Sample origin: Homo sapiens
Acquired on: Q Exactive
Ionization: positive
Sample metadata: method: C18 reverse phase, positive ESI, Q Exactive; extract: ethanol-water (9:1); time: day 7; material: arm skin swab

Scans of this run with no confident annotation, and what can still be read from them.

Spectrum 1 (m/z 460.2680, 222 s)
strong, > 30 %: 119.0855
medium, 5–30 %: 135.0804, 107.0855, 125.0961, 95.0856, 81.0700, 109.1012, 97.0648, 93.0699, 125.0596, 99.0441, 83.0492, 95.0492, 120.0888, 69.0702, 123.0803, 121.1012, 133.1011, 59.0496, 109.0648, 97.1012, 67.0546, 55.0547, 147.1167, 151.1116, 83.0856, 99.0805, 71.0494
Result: By mass alone: 147.1167 C11H15+, 133.1011 C10H13+, 121.1012 C9H13+, 119.0855 C9H11+, 109.1012 C8H13+, 107.0855 C8H11+, 97.1012 C7H13+, 95.0856 C7H11+, 93.0699 C7H9+, 83.0856 C6H11+, 81.0700 C6H9+, 69.0702 C5H9+, 67.0546 C5H7+, 59.0496 C3H7O+, 55.0547 C4H7+. Tentative formulas, best first: C26H38NO6+, score 0.37. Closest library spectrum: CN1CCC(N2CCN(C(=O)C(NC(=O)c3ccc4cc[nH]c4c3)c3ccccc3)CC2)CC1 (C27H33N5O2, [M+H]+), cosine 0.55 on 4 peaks; too weak to name it.

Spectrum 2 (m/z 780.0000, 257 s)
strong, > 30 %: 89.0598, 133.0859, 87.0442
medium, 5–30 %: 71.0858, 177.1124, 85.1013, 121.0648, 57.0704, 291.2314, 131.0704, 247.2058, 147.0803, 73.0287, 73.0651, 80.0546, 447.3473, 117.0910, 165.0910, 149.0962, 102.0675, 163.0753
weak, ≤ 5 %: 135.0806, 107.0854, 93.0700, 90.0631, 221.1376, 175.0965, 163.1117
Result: By mass alone: 89.0598 C4H9O2+, 87.0442 C4H7O2+, 85.1013 C6H13+, 73.0287 C3H5O2+, 71.0858 C5H11+, 57.0704 C4H9+.

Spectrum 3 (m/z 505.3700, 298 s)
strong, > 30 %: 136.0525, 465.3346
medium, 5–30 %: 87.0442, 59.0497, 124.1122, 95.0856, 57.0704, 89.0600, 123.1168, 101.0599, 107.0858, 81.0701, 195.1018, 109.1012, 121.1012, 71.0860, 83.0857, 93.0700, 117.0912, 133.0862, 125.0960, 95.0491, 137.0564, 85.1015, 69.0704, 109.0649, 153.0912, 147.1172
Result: By mass alone: 147.1172 C11H15+, 124.1122 C8H14N+, 123.1168 C9H15+, 121.1012 C9H13+, 109.1012 C8H13+, 107.0858 C8H11+, 95.0856 C7H11+, 93.0700 C7H9+, 89.0600 C4H9O2+, 87.0442 C4H7O2+, 85.1015 C6H13+, 83.0857 C6H11+, 81.0701 C6H9+, 71.0860 C5H11+, 69.0704 C5H9+, 59.0497 C3H7O+, 57.0704 C4H9+.

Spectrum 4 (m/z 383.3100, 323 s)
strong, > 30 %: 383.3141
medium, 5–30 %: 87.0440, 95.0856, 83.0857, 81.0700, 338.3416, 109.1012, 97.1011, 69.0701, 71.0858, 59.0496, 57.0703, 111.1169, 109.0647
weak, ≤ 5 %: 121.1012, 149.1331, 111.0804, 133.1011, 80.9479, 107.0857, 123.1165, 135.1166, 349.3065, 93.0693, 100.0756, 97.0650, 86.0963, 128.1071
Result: By mass alone: 149.1331 C11H17+, 135.1166 C10H15+, 133.1011 C10H13+, 123.1165 C9H15+, 121.1012 C9H13+, 111.1169 C8H15+, 109.1012 C8H13+, 107.0857 C8H11+, 97.1011 C7H13+, 95.0856 C7H11+, 93.0693 C7H9+, 87.0440 C4H7O2+, 86.0963 C5H12N+, 83.0857 C6H11+, 81.0700 C6H9+, 71.0858 C5H11+, 69.0701 C5H9+, 59.0496 C3H7O+, 57.0703 C4H9+.
